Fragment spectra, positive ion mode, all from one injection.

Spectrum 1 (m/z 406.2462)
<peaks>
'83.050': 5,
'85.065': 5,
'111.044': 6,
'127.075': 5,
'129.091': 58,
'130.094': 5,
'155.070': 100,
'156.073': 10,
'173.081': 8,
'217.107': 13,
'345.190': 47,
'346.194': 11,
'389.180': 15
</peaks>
Formula candidates: C19H36NO8+ (77% of fragment height). RT = 5.7 min

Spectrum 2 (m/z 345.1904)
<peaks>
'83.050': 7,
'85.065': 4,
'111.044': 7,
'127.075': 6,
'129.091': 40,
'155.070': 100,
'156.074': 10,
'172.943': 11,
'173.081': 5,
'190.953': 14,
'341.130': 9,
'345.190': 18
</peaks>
Formula candidates: C17H29O7+ (68% of fragment height). RT = 5.7 min

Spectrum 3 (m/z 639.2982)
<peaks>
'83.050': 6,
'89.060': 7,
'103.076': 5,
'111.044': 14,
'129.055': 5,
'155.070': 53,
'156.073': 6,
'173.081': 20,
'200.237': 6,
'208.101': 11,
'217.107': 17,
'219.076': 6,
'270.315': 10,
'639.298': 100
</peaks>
Fragments with one fitting formula: 89.060 C4H9O2+. RT = 5.8 min

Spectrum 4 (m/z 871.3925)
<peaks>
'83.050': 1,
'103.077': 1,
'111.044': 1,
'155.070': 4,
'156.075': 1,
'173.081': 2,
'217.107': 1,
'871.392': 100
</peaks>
Fragments with one fitting formula: 103.077 C5H11O2+, 83.050 C5H7O+. RT = 5.8 min

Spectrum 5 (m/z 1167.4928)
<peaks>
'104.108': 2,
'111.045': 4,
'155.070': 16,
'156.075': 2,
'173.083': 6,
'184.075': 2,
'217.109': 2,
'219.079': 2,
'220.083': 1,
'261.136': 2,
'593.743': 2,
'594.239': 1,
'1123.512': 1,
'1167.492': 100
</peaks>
Fragments with one fitting formula: 111.045 C6H7O2+, 104.108 C5H14NO+. RT = 5.8 min

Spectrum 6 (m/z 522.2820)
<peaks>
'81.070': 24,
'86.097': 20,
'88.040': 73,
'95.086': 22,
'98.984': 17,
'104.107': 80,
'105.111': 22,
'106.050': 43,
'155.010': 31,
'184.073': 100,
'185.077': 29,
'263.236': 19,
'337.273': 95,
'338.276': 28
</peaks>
A weak lead: LPS 18:2, C24H44NO9P, [M+H]+. Confidence 0.68. RT = 5.8 min.
Peak assignments: m/z 81.070 C6H9+ | m/z 86.097 C5H12N+ | m/z 88.040 C3H6NO2+ | m/z 95.086 C7H11+ | m/z 98.984 H4O4P+ | m/z 104.107 C5H14NO+ | m/z 106.050 C3H8NO3+ | m/z 155.010 C3H8O5P+ | m/z 184.073 C5H15NO4P+ | m/z 263.236 C18H31O+ | m/z 337.273 C21H37O3+

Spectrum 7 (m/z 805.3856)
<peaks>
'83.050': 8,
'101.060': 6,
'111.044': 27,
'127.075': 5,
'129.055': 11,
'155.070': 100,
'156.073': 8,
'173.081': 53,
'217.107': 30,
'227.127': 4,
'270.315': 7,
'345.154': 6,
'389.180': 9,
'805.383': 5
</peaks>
Likely formula C38H60O18 ([M+H]+, ion C38H61O18+). Confidence 0.71. RT = 5.8 min.
Peak assignments: m/z 83.050 C5H7O+ | m/z 101.060 C5H9O2+ | m/z 111.044 C6H7O2+ | m/z 127.075 C7H11O2+ | m/z 129.055 C6H9O3+ | m/z 217.107 C10H17O5+ | m/z 227.127 C12H19O4+ | m/z 345.154 C16H25O8+ | m/z 389.180 C18H29O9+ | m/z 805.383 precursor

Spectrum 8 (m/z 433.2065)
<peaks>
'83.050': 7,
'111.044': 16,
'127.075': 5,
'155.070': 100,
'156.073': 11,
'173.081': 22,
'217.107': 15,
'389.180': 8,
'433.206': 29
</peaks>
[M+H]+ of C20H32O10; best candidate, uncertain: 1,4,7,14,17,20-hexaoxacyclohexacosane-8,13,21,26-tetrone, O=C1CCCCC(=O)OCCOCCOC(=O)CCCCC(=O)OCCOCCO1. Likely class: Carboxylic acids and derivatives. Confidence 0.67. RT = 5.8 min.
Peak assignments: m/z 83.050 C5H7O+ | m/z 111.044 C6H7O2+ | m/z 127.075 C7H11O2+ | m/z 217.107 C10H17O5+ | m/z 389.180 C18H29O9+ (loss of C2H4O) | m/z 433.206 precursor
Chance of each structure for C20H32O10 [M+H]+: 1,4,7,14,17,20-hexaoxacyclohexacosane-8,13,21,26-tetrone, O=C1CCCCC(=O)OCCOCCOC(=O)CCCCC(=O)OCCOCCO1 0.67 | not listed 0.33

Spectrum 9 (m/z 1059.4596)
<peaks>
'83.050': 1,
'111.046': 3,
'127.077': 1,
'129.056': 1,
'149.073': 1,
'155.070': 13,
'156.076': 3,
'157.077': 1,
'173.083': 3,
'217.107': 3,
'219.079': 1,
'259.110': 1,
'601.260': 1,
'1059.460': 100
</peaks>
Likely formula C48H76O24 ([M+Na]+, ion C48H76NaO24+). This ion alone may not settle the call. Confidence 0.72. RT = 5.9 min.
Peak assignments: m/z 83.050 C5H7O+ | m/z 111.046 C6H7O2+ | m/z 127.077 C7H11O2+ | m/z 129.056 C6H9O3+ | m/z 259.110 C17H16NaO+ | m/z 1059.460 precursor

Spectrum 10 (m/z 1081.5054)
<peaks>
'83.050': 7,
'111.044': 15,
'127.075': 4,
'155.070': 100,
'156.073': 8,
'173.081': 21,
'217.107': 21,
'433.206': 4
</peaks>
Tentative composition C50H81O25+. Confidence 0.56. RT = 5.9 min.
Peak assignments: m/z 83.050 C5H7O+ | m/z 111.044 C6H7O2+ | m/z 127.075 C7H11O2+ | m/z 217.107 C10H17O5+ | m/z 433.206 C20H33O10+

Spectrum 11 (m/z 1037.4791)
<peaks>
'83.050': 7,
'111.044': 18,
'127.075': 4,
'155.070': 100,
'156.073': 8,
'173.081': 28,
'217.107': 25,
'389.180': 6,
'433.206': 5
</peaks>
Tentative composition C48H77O24+. Confidence 0.85. RT = 5.9 min.
Peak assignments: m/z 83.050 C5H7O+ | m/z 111.044 C6H7O2+ | m/z 127.075 C7H11O2+ | m/z 217.107 C10H17O5+ | m/z 389.180 C18H29O9+ | m/z 433.206 C20H33O10+

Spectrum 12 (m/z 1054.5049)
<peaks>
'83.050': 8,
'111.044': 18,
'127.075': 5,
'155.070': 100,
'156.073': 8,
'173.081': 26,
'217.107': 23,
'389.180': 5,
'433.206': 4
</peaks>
Tentative composition C48H80NO24+. Confidence 0.69. RT = 5.9 min.
Peak assignments: m/z 83.050 C5H7O+ | m/z 111.044 C6H7O2+ | m/z 127.075 C7H11O2+ | m/z 217.107 C10H17O5+ | m/z 389.180 C18H29O9+ | m/z 433.206 C20H33O10+

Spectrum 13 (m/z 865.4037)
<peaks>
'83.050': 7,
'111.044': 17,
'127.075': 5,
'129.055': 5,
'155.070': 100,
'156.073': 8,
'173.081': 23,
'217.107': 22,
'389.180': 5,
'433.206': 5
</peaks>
Tentative composition C40H65O20+. Confidence 0.81. RT = 5.9 min.
Peak assignments: m/z 83.050 C5H7O+ | m/z 111.044 C6H7O2+ | m/z 127.075 C7H11O2+ | m/z 129.055 C6H9O3+ | m/z 217.107 C10H17O5+ | m/z 389.180 C18H29O9+ | m/z 433.206 C20H33O10+

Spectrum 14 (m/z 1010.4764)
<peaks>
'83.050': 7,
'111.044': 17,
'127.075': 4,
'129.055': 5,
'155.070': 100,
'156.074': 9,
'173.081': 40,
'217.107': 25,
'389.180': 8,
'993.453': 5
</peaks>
Tentative composition C46H76NO23+. Confidence 0.58. RT = 5.9 min.
Peak assignments: m/z 83.050 C5H7O+ | m/z 111.044 C6H7O2+ | m/z 127.075 C7H11O2+ | m/z 129.055 C6H9O3+ | m/z 217.107 C10H17O5+ | m/z 389.180 C18H29O9+ | m/z 993.453 C46H73O23+ (loss of NH3)

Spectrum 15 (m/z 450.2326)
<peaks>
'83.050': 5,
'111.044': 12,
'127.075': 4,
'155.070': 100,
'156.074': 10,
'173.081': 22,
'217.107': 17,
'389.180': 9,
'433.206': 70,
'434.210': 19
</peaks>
[M+NH4]+ of C20H32O10, probably 1,4,7,14,17,20-hexaoxacyclohexacosane-8,13,21,26-tetrone, O=C1CCCCC(=O)OCCOCCOC(=O)CCCCC(=O)OCCOCCO1. Likely class: Carboxylic acids and derivatives. Confidence 0.74. RT = 6.0 min.
Peak assignments: m/z 83.050 C5H7O+ | m/z 111.044 C6H7O2+ | m/z 127.075 C7H11O2+ | m/z 217.107 C10H17O5+ | m/z 389.180 C18H29O9+ (loss of C2H7NO) | m/z 433.206 C20H33O10+ (loss of NH3)
Chance of each structure for C20H32O10 [M+NH4]+: 1,4,7,14,17,20-hexaoxacyclohexacosane-8,13,21,26-tetrone, O=C1CCCCC(=O)OCCOCCOC(=O)CCCCC(=O)OCCOCCO1 0.74 | not listed 0.26

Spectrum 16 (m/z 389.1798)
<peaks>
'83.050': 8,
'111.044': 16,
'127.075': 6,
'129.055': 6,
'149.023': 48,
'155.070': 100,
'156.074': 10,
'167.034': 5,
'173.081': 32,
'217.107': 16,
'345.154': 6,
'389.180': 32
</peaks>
[M+H]+ of C18H28O9; best candidate, uncertain: 1,4,7,14,17-pentaoxacyclotricosane-8,13,18,23-tetrone, O=C1CCCCC(=O)OCCOC(=O)CCCCC(=O)OCCOCCO1. Confidence 0.65. RT = 6.0 min.
Peak assignments: m/z 83.050 C5H7O+ | m/z 111.044 C6H7O2+ | m/z 127.075 C7H11O2+ | m/z 129.055 C6H9O3+ | m/z 149.023 C8H5O3+ | m/z 167.034 C8H7O4+ | m/z 217.107 C10H17O5+ | m/z 345.154 C16H25O8+ (loss of C2H4O) | m/z 389.180 precursor
Chance of each structure for C18H28O9 [M+H]+: 1,4,7,14,17-pentaoxacyclotricosane-8,13,18,23-tetrone, O=C1CCCCC(=O)OCCOC(=O)CCCCC(=O)OCCOCCO1 0.65 | not listed 0.35

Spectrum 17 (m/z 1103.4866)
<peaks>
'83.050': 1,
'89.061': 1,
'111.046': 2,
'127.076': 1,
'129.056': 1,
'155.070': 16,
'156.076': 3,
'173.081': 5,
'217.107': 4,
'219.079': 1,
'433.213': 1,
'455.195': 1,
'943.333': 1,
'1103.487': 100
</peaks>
Tentative composition C52H79O25+. This scan alone may not settle the call. Confidence 0.74. RT = 6.0 min.
Peak assignments: m/z 83.050 C5H7O+ | m/z 89.061 C4H9O2+ | m/z 111.046 C6H7O2+ | m/z 127.076 C7H11O2+ | m/z 129.056 C6H9O3+ | m/z 217.107 C10H17O5+ | m/z 455.195 C22H31O10+ | m/z 1103.487 precursor
Chance of each structure for C52H78O25 [M+H]+: COCC1OC(OC2C(COCc3ccccc3)OC(C)C(OC)C2OC)C(OC)C(OC)C1OC1OC(CO)C(OC2OC(CO)C(OC3OC4COC(c5ccccc5)OC4C(O)C3O)C(O)C2O)C(OC)C1OC 0.11 | not listed 0.89

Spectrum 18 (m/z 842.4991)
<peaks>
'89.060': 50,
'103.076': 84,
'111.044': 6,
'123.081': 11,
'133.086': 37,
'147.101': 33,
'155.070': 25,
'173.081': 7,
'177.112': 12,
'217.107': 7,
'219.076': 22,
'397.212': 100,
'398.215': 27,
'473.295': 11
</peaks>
Fragments with one fitting formula: 89.060 C4H9O2+. RT = 6.0 min

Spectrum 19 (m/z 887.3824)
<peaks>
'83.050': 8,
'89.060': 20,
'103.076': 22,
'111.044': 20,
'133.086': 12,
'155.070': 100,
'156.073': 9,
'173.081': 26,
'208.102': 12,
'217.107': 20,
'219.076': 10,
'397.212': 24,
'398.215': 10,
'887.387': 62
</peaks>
Likely formula C40H64O20 ([M+Na]+, ion C40H64NaO20+). This ion alone may not settle the call. Confidence 0.79. RT = 6.0 min.
Peak assignments: m/z 83.050 C5H7O+ | m/z 89.060 C4H9O2+ | m/z 103.076 C5H11O2+ | m/z 111.044 C6H7O2+ | m/z 887.387 precursor

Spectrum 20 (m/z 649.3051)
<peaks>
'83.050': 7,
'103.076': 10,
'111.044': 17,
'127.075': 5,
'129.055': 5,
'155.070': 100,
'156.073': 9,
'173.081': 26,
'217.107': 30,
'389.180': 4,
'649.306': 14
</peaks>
Tentative composition C30H49O15+. Confidence 0.66. RT = 6.0 min.
Peak assignments: m/z 83.050 C5H7O+ | m/z 103.076 C5H11O2+ | m/z 111.044 C6H7O2+ | m/z 127.075 C7H11O2+ | m/z 129.055 C6H9O3+ | m/z 217.107 C10H17O5+ | m/z 389.180 C18H29O9+ | m/z 649.306 precursor
Chance of each structure for C30H48O15 [M+H]+: O=C1CCCCC(=O)OCCOCCOC(=O)CCCCC(=O)OCCOCCOC(=O)CCCCC(=O)OCCOCCO1 (in silico) 0.22 | not listed 0.78

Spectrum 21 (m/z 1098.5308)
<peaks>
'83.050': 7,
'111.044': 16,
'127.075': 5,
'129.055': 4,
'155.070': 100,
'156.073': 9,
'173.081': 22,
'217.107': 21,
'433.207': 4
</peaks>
Likely formula C50H80O25 ([M+NH4]+, ion C50H84NO25+). Confidence 0.75. RT = 6.1 min.
Peak assignments: m/z 83.050 C5H7O+ | m/z 111.044 C6H7O2+ | m/z 127.075 C7H11O2+ | m/z 129.055 C6H9O3+ | m/z 217.107 C10H17O5+ | m/z 433.207 C20H33O10+

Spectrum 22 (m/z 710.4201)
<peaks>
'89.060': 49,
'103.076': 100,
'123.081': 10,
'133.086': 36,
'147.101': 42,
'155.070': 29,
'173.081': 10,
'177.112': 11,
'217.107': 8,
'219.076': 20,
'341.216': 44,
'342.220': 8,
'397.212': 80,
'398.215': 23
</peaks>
Fragments with one fitting formula: 89.060 C4H9O2+. Formula candidates: C34H65NO12P+ (95% of fragment height). RT = 6.1 min

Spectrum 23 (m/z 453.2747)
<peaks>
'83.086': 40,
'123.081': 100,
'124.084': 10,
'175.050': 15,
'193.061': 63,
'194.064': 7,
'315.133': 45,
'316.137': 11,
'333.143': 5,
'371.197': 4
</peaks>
Tentative composition C27H37N2O4+. Confidence 0.52. RT = 6.2 min.
Peak assignments: m/z 83.086 C6H11+ | m/z 123.081 C8H11O+ | m/z 175.050 C9H7N2O2+ | m/z 193.061 C9H9N2O3+ | m/z 315.133 C17H19N2O4+ | m/z 371.197 C21H27N2O4+ (loss of C6H10)

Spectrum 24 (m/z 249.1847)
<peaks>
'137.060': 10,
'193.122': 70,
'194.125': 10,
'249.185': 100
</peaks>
[M+H]+ of C16H24O2, probably 3',5'-Bis(tert-butyl)-4'-hydroxyacetophenone, CC(=O)c1cc(C(C)(C)C)c(O)c(C(C)(C)C)c1. Confidence 0.86. RT = 6.2 min.
Peak assignments: m/z 137.060 C8H9O2+ | m/z 193.122 C12H17O2+ (loss of C4H8) | m/z 249.185 precursor
Chance of each structure for C16H24O2 [M+H]+: 3',5'-Bis(tert-butyl)-4'-hydroxyacetophenone, CC(=O)c1cc(C(C)(C)C)c(O)c(C(C)(C)C)c1 0.86 | 1-(3,5-dibutyl-4-hydroxyphenyl)ethanone, CCCCc1cc(C(C)=O)cc(CCCC)c1O 0.04 | not listed 0.10

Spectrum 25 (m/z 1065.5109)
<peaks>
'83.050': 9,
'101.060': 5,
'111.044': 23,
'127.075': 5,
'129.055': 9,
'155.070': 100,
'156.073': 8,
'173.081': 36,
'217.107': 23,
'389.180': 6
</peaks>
Tentative composition C50H81O24+. Confidence 0.85. RT = 6.2 min.
Peak assignments: m/z 83.050 C5H7O+ | m/z 101.060 C5H9O2+ | m/z 111.044 C6H7O2+ | m/z 127.075 C7H11O2+ | m/z 129.055 C6H9O3+ | m/z 217.107 C10H17O5+ | m/z 389.180 C18H29O9+

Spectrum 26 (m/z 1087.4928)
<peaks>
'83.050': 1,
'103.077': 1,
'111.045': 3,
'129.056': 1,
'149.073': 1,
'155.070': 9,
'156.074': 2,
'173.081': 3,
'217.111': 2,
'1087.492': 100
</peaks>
Tentative composition C50H80NaO24+. This ion alone may not settle the call. Confidence 0.83. RT = 6.2 min.
Peak assignments: m/z 83.050 C5H7O+ | m/z 103.077 C5H11O2+ | m/z 111.045 C6H7O2+ | m/z 129.056 C6H9O3+ | m/z 1087.492 precursor

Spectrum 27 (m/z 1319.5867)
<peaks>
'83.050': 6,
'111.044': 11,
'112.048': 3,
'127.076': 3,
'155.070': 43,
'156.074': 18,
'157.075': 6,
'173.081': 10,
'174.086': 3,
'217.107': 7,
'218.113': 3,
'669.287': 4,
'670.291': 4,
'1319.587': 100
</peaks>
Likely formula C30H48O15 ([2M+Na]+, ion C60H96NaO30+). Likely class: Carboxylic acids and derivatives. This ion alone may not settle the call. Confidence 0.88. RT = 6.2 min.
Peak assignments: m/z 83.050 C5H7O+ | m/z 111.044 C6H7O2+ | m/z 127.076 C7H11O2+ | m/z 1319.587 precursor

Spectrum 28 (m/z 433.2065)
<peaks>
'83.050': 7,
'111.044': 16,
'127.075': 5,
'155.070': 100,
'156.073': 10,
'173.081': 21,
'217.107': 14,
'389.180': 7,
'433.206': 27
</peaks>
[M+H]+ of C20H32O10; best candidate, uncertain: 1,4,7,14,17,20-hexaoxacyclohexacosane-8,13,21,26-tetrone, O=C1CCCCC(=O)OCCOCCOC(=O)CCCCC(=O)OCCOCCO1. Likely class: Carboxylic acids and derivatives. Confidence 0.67. RT = 6.2 min.
Peak assignments: m/z 83.050 C5H7O+ | m/z 111.044 C6H7O2+ | m/z 127.075 C7H11O2+ | m/z 217.107 C10H17O5+ | m/z 389.180 C18H29O9+ (loss of C2H4O) | m/z 433.206 precursor
Chance of each structure for C20H32O10 [M+H]+: 1,4,7,14,17,20-hexaoxacyclohexacosane-8,13,21,26-tetrone, O=C1CCCCC(=O)OCCOCCOC(=O)CCCCC(=O)OCCOCCO1 0.67 | not listed 0.33

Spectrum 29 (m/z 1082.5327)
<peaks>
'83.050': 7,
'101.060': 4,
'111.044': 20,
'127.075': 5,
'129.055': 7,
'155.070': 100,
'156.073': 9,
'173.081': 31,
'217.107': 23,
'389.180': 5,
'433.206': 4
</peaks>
Tentative composition C50H84NO24+. This ion alone may not settle the call. Confidence 0.62. RT = 6.2 min.
Peak assignments: m/z 83.050 C5H7O+ | m/z 101.060 C5H9O2+ | m/z 111.044 C6H7O2+ | m/z 127.075 C7H11O2+ | m/z 129.055 C6H9O3+ | m/z 217.107 C10H17O5+ | m/z 389.180 C18H29O9+ | m/z 433.206 C20H33O10+

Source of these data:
Sample origin: Homo sapiens
MS platform: Q Exactive
Preparation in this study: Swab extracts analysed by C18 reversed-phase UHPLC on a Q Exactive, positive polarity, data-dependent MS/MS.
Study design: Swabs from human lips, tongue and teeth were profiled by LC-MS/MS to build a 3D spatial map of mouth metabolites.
Method: C18 RP-UHPLC, Q Exactive, positive mode
Material: mouth swab
Study: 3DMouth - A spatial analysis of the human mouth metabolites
